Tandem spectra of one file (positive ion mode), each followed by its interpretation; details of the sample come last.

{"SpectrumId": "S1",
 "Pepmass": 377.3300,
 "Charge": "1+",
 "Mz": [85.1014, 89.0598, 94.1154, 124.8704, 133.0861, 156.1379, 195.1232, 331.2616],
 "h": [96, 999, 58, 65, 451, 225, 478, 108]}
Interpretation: Unknown. tR 6.3 min.

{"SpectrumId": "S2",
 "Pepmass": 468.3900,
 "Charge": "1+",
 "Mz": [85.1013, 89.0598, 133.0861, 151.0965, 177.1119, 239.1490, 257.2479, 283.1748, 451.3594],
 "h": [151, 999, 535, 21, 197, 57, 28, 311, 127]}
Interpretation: Likely formula C24H50O7 ([M+NH4]+, ion C24H54NO7+). Estimated probability 0.84. tR 6.2 min.
Peaks:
283.1748: C12H27O7+
239.1490: C10H23O6+
85.1013: C6H13+
Candidates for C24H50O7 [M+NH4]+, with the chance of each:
Hexaethylene glycol monododecyl ether, CCCCCCCCCCCCOCCOCCOCCOCCOCCOCCO (38%)
CCCCCCCCCCC(C)OCCOCCOCCOCCOCCOCCO (in silico) (5%)
not listed (57%)

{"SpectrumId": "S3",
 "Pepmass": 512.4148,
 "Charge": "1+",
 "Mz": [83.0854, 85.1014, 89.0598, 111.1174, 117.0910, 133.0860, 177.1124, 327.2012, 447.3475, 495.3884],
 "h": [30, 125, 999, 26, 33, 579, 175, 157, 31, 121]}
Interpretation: Tentatively Dodecylheptaglycol, CCCCCCCCCCCCOCCOCCOCCOCCOCCOCCOCCO or a related isomer (C26H54O8, [M+NH4]+). Likely class: Organooxygen compounds. Estimated probability 0.70. tR 6.2 min.
Peaks:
495.3884: C26H55O8+ (NH3 lost)
327.2012: C14H31O8+
177.1124: C8H17O4+
133.0860: C6H13O3+
89.0598: C4H9O2+
85.1014: C6H13+
Candidates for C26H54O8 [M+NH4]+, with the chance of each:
Dodecylheptaglycol, CCCCCCCCCCCCOCCOCCOCCOCCOCCOCCOCCO (70%)
not listed (30%)

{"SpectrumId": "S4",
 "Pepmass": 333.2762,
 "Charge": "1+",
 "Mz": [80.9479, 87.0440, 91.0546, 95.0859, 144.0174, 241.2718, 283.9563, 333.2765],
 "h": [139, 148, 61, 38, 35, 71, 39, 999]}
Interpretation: Unassigned. tR 6.5 min.

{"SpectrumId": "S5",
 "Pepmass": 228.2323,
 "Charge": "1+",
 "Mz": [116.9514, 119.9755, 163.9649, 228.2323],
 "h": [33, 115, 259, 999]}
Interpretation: Ion formula probably C14H30NO+. The call may need more than this one scan. tR 6.2 min.

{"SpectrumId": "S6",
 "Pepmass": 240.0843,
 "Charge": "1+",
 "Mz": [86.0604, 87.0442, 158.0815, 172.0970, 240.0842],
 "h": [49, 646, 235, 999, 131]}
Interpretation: Candidate ion formulas, none certain: C9H15NNaO5+, score 0.26. tR 6.4 min.

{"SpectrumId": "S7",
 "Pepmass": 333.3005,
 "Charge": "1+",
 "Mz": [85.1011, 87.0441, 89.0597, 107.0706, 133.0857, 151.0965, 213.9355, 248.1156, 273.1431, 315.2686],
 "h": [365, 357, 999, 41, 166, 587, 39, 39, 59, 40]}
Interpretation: Tentatively 2-[2-(2-tridecoxyethoxy)ethoxy]ethanol, CCCCCCCCCCCCCOCCOCCOCCO or a related isomer (C19H40O4, [M+H]+). Estimated probability 0.60. tR 6.3 min.
Peaks:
151.0965: C6H15O4+
107.0706: C4H11O3+
87.0441: C4H7O2+
85.1011: C6H13+
Candidates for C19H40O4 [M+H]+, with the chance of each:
2-[2-(2-tridecoxyethoxy)ethoxy]ethanol, CCCCCCCCCCCCCOCCOCCOCCO (60%)
2-[2-[2-(11-methyldodecoxy)ethoxy]ethoxy]ethanol, CC(C)CCCCCCCCCCOCCOCCOCCO (4%)
not listed (36%)

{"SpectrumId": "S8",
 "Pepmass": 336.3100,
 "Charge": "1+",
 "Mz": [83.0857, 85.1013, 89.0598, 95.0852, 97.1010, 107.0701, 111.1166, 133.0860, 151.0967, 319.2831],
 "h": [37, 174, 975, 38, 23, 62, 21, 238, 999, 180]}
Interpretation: [M+NH4]+ of C18H38O4; probably Triethylene Glycol Monododecyl Ether, CCCCCCCCCCCCOCCOCCOCCO or a near isomer. Estimated probability 0.72. tR 6.2 min.
Peaks:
319.2831: C18H39O4+ (NH3 lost)
151.0967: C6H15O4+
107.0701: C4H11O3+
85.1013: C6H13+
Candidates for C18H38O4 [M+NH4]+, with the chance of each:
Triethylene Glycol Monododecyl Ether, CCCCCCCCCCCCOCCOCCOCCO (72%)
2-[2-[2-(10-methylundecoxy)ethoxy]ethoxy]ethanol, CC(C)CCCCCCCCCOCCOCCOCCO (6%)
2-[2-[2-(3-methylundecoxy)ethoxy]ethoxy]ethanol, CCCCCCCCC(C)CCOCCOCCOCCO (5%)
2-[2-[2-(9-methylundecoxy)ethoxy]ethoxy]ethanol, CCC(C)CCCCCCCCOCCOCCOCCO (4%)
2-[2-[2-(5-methylundecoxy)ethoxy]ethoxy]ethanol, CCCCCCC(C)CCCCOCCOCCOCCO (3%)
not listed (10%)

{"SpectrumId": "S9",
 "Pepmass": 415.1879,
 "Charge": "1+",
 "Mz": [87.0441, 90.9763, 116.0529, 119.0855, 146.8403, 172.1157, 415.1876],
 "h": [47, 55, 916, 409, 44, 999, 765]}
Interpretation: Likely formula C18H36N2OS3 ([M+Na]+, ion C18H36N2NaOS3+). This ion alone may not settle the call. Estimated probability 0.70. tR 6.6 min.
Peaks:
415.1876: C18H36N2NaOS3+ (precursor)
172.1157: C9H18NS+
119.0855: C9H11+
116.0529: C5H10NS+

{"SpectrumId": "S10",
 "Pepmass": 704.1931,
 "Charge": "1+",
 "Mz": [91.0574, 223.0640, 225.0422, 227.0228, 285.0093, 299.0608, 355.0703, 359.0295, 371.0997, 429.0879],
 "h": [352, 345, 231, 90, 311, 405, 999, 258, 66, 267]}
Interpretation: Likely siloxane background ion. Estimated probability 0.95. tR 6.4 min.

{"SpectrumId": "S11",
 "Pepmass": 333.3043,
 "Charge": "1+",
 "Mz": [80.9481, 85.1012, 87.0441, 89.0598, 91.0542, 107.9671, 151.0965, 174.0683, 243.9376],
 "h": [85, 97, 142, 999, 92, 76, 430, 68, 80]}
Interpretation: No confident match or formula. tR 6.4 min.

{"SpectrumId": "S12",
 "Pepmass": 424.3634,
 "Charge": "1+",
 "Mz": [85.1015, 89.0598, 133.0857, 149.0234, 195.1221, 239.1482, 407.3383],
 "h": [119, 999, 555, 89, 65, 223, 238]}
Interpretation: [M+NH4]+ of C22H46O6; probably Laureth-5, CCCCCCCCCCCCOCCOCCOCCOCCOCCO or a near isomer. Estimated probability 0.80. tR 6.3 min.
Peaks:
407.3383: C22H47O6+ (NH3 lost)
239.1482: C10H23O6+
195.1221: C8H19O5+
85.1015: C6H13+
Candidates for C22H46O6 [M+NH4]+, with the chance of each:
Laureth-5, CCCCCCCCCCCCOCCOCCOCCOCCOCCO (80%)
not listed (20%)

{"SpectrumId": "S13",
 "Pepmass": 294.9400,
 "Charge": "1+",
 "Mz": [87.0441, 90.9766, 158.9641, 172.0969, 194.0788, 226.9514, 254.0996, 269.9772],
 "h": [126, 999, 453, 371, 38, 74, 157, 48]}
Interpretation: Likely inorganic or metal-containing ion. Estimated probability 0.80. tR 6.5 min.

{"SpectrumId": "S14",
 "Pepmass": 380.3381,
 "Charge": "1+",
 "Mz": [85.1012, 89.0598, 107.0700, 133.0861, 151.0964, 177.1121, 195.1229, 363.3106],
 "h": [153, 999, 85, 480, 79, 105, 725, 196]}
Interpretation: [M+NH4]+ of C20H42O5; probably 3,6,9,12-Tetraoxatetracosan-1-ol, CCCCCCCCCCCCOCCOCCOCCOCCO or a near isomer. Likely class: Organooxygen compounds. Estimated probability 0.83. tR 6.2 min.
Peaks:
363.3106: C20H43O5+ (NH3 lost)
195.1229: C8H19O5+
151.0964: C6H15O4+
107.0700: C4H11O3+
85.1012: C6H13+
Candidates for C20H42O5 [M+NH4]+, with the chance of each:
3,6,9,12-Tetraoxatetracosan-1-ol, CCCCCCCCCCCCOCCOCCOCCOCCO (83%)
2-[2-[2-[2-(3-methylundecoxy)ethoxy]ethoxy]ethoxy]ethanol, CCCCCCCCC(C)CCOCCOCCOCCOCCO (6%)
not listed (11%)

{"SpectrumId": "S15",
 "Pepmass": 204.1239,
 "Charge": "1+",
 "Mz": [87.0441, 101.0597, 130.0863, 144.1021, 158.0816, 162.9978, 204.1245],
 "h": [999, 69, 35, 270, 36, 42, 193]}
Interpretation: Ion formula probably C9H18NO4+. Estimated probability 0.74. tR 6.4 min.
Peaks:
204.1245: C9H18NO4+ (precursor)
144.1021: C7H14NO2+ (C2H4O2 lost)
101.0597: C5H9O2+
87.0441: C4H7O2+

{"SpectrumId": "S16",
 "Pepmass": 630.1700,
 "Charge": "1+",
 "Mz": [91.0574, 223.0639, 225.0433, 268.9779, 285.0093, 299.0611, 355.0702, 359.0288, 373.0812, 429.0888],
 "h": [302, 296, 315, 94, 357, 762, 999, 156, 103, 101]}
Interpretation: Likely siloxane background ion. Estimated probability 0.95. tR 6.2 min.

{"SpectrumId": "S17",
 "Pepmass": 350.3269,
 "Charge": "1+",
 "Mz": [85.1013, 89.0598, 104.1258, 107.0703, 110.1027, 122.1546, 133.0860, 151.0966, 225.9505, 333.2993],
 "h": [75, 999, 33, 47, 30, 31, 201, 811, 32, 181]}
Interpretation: Tentatively 2-[2-(2-tridecoxyethoxy)ethoxy]ethanol, CCCCCCCCCCCCCOCCOCCOCCO or a related isomer (C19H40O4, [M+NH4]+). Estimated probability 0.58. tR 6.4 min.
Peaks:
333.2993: C19H41O4+ (NH3 lost)
151.0966: C6H15O4+
107.0703: C4H11O3+
85.1013: C6H13+
Candidates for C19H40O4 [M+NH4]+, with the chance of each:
2-[2-(2-tridecoxyethoxy)ethoxy]ethanol, CCCCCCCCCCCCCOCCOCCOCCO (58%)
not listed (42%)

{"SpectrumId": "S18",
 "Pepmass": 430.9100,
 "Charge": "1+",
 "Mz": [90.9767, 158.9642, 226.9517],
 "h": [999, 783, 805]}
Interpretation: Likely inorganic or metal-containing ion. Estimated probability 0.80. tR 6.7 min.

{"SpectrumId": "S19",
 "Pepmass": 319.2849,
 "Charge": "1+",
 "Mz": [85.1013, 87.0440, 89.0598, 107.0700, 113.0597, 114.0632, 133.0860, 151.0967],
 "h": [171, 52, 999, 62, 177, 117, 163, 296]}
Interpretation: [M+H]+ of C18H38O4; probably Triethylene Glycol Monododecyl Ether, CCCCCCCCCCCCOCCOCCOCCO or a near isomer. Likely class: Organooxygen compounds. Estimated probability 0.78. tR 6.3 min.
Peaks:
151.0967: C6H15O4+
113.0597: C6H9O2+
107.0700: C4H11O3+
87.0440: C4H7O2+
85.1013: C6H13+
Candidates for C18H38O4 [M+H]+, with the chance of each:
Triethylene Glycol Monododecyl Ether, CCCCCCCCCCCCOCCOCCOCCO (78%)
not listed (22%)

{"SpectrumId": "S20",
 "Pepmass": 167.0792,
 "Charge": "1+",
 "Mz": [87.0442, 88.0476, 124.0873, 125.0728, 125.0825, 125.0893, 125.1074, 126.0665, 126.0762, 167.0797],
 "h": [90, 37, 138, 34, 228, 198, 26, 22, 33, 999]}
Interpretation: No annotation. tR 6.6 min.

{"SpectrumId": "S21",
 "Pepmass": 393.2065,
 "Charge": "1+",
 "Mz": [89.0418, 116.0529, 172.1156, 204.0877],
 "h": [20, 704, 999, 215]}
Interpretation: Likely formula C18H36N2OS3 ([M+H]+, ion C18H37N2OS3+). Estimated probability 0.76. tR 6.6 min.
Peaks:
204.0877: C9H18NS2+
172.1156: C9H18NS+
116.0529: C5H10NS+
Candidates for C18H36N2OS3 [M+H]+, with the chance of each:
CCCCN(CCCC)C(=O)SSC(=S)N(CCCC)CCCC (in silico) (10%)
CCCCN(CCCC)C(=S)S(=O)C(=S)N(CCCC)CCCC (in silico) (5%)
not listed (85%)

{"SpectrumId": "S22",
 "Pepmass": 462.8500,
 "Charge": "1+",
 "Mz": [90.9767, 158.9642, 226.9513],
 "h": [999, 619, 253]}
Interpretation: Reads as salt cluster ion (C4H8O10Cl2Na6K+). Estimated probability 0.87. tR 6.5 min.

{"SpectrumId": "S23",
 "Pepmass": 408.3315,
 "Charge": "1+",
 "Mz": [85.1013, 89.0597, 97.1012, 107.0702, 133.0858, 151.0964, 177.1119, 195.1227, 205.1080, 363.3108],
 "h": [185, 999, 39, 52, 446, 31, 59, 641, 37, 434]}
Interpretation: Tentatively 2-[2-[2-(2-dodecoxyethoxy)ethoxy]ethoxy]ethyl formate, CCCCCCCCCCCCOCCOCCOCCOCCOC=O or a related isomer (C21H42O6, [M+NH4]+). Estimated probability 0.56. tR 6.4 min.
Peaks:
363.3108: C20H43O5+ (CH3NO lost)
195.1227: C8H19O5+
107.0702: C4H11O3+
85.1013: C6H13+
Candidates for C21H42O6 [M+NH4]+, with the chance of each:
2-[2-[2-(2-dodecoxyethoxy)ethoxy]ethoxy]ethyl formate, CCCCCCCCCCCCOCCOCCOCCOCCOC=O (56%)
not listed (44%)

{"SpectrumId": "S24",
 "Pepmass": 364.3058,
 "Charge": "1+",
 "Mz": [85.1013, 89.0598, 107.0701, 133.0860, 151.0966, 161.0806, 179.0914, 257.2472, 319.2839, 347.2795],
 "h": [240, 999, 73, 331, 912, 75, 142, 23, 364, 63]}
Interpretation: Tentatively 2-[2-(2-dodecoxyethoxy)ethoxy]ethyl formate, CCCCCCCCCCCCOCCOCCOCCOC=O or a related isomer (C19H38O5, [M+NH4]+). Estimated probability 0.60. tR 6.4 min.
Peaks:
347.2795: C19H39O5+ (NH3 lost)
319.2839: C18H39O4+ (CH3NO lost)
179.0914: C7H15O5+
161.0806: C7H13O4+
151.0966: C6H15O4+
107.0701: C4H11O3+
85.1013: C6H13+
Candidates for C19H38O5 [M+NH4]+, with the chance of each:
2-[2-(2-dodecoxyethoxy)ethoxy]ethyl formate, CCCCCCCCCCCCOCCOCCOCCOC=O (60%)
not listed (40%)

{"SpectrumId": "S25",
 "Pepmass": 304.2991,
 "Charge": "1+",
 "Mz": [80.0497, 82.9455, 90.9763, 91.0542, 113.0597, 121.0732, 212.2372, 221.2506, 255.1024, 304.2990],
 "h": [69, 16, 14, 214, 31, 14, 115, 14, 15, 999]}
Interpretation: [M]+ of C21H38N: Benzododecinium, CCCCCCCCCCCC[N+](C)(C)Cc1ccccc1, or an isomer much like it. A better scan would help confirm this. Estimated probability 0.91. tR 6.5 min.
Peaks:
304.2990: C21H38N+ (precursor)
212.2372: C14H30N+ (C7H8 lost)
91.0542: C7H7+
80.0497: C5H6N+
Candidates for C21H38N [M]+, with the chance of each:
Benzododecinium, CCCCCCCCCCCC[N+](C)(C)Cc1ccccc1 (91%)
not listed (9%)

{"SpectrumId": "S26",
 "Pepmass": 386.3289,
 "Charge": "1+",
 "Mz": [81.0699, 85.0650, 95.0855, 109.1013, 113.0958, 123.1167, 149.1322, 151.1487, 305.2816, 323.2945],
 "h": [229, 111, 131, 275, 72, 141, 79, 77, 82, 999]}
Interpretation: Ion formula probably C22H44NO4+. Estimated probability 0.63. tR 6.2 min.
Peaks:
323.2945: C21H39O2+ (CH5NO2 lost)
151.1487: C11H19+
149.1322: C11H17+
123.1167: C9H15+
113.0958: C7H13O+
109.1013: C8H13+
95.0855: C7H11+
85.0650: C5H9O+
81.0699: C6H9+

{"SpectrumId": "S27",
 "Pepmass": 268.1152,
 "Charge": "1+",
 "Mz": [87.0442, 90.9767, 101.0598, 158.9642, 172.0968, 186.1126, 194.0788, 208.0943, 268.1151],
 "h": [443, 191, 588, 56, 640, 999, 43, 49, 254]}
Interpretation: Candidate ion formulas, none certain: C11H19NNaO5+, score 0.16. tR 6.4 min.

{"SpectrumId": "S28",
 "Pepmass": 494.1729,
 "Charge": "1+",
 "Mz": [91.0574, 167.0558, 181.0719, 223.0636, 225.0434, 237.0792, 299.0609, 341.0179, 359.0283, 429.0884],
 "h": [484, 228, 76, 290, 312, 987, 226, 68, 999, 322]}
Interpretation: Likely siloxane background ion. Estimated probability 0.95. tR 6.5 min.

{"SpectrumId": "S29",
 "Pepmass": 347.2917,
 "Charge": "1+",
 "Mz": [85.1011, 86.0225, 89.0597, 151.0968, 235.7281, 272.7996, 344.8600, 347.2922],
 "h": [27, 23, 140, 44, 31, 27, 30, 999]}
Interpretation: No confident match or formula. tR 6.6 min.

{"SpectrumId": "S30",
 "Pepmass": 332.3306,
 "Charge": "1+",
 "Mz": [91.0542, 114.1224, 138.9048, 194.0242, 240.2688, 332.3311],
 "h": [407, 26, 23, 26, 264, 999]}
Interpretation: Tentatively Benzyl-dimethyl-tetradecylammonium, CCCCCCCCCCCCCC[N+](C)(C)Cc1ccccc1 or a related isomer (C23H42N, [M]+). Likely class: Benzene and substituted derivatives. Estimated probability 0.60. tR 6.5 min.
Peaks:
332.3311: C23H42N+ (precursor)
240.2688: C16H34N+ (C7H8 lost)
91.0542: C7H7+
Candidates, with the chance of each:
Benzyl-dimethyl-tetradecylammonium, CCCCCCCCCCCCCC[N+](C)(C)Cc1ccccc1 as [M]+ (60%)
Piptamine(antibiotic), CCCCCCCCCCCCCCCN(C)Cc1ccccc1 as [M+H]+ (5%)
N-benzylhexadecan-1-amine, CCCCCCCCCCCCCCCCNCc1ccccc1 as [M+H]+ (3%)
not listed (32%)

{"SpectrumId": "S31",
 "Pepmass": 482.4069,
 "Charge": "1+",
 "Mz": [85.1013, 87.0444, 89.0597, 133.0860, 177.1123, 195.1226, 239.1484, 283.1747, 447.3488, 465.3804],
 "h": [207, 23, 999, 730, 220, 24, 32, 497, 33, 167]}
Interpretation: Likely formula C25H52O7 ([M+NH4]+, ion C25H56NO7+). Estimated probability 0.87. tR 6.3 min.
Peaks:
465.3804: C25H53O7+ (NH3 lost)
283.1747: C12H27O7+
85.1013: C6H13+
Candidates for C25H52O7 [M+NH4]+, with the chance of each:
CCCCCCCCCCCCCOCCOCCOCCOCCOCCOCCO (27%)
CCCCCCCCCCCC(C)OCCOCCOCCOCCOCCOCCO (in silico) (8%)
not listed (65%)

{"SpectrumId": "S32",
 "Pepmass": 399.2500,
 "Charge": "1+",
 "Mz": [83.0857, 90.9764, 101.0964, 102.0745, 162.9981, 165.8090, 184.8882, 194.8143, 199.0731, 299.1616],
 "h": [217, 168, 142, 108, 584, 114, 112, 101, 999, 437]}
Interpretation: [M+H]+ of C18H39O7P, probably Tri(butoxyethyl)phosphate, CCCCOCCOP(=O)(OCCOCCCC)OCCOCCCC. Estimated probability 0.78. tR 6.5 min.
Peaks:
299.1616: C12H28O6P+
199.0731: C6H16O5P+
101.0964: C6H13O+
83.0857: C6H11+
Candidates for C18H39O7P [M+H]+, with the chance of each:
Tri(butoxyethyl)phosphate, CCCCOCCOP(=O)(OCCOCCCC)OCCOCCCC (78%)
tris[2-(2-methylpropoxy)ethyl] phosphate, CC(C)COCCOP(=O)(OCCOCC(C)C)OCCOCC(C)C (4%)
not listed (18%)

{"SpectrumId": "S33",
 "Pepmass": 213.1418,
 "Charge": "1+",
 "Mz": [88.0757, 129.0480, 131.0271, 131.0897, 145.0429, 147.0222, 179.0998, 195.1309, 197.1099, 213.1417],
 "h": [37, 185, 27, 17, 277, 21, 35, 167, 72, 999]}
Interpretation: Mass differences fit H2O to 195.1309. tR 6.5 min.

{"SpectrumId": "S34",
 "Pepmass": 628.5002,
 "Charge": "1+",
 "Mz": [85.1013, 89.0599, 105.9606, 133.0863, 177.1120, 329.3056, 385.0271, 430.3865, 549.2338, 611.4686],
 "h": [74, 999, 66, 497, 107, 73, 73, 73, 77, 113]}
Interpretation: Tentatively CCCCCCCCCCCCCCOCCOCCOCCOCCOCCOCCOCCOCCOCCO or a related isomer (C32H66O10, [M+NH4]+). Likely class: Organooxygen compounds. Estimated probability 0.67. tR 6.6 min.
Peaks:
329.3056: C20H41O3+
177.1120: C8H17O4+
133.0863: C6H13O3+
89.0599: C4H9O2+
85.1013: C6H13+
Candidates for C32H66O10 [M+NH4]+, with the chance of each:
CCCCCCCCCCCCCCOCCOCCOCCOCCOCCOCCOCCOCCOCCO (67%)
not listed (33%)

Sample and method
Acquired on: Q Exactive
Run type: blank
Project: Coral reef DOM - REACTOME Hawaii 2017
MassIVE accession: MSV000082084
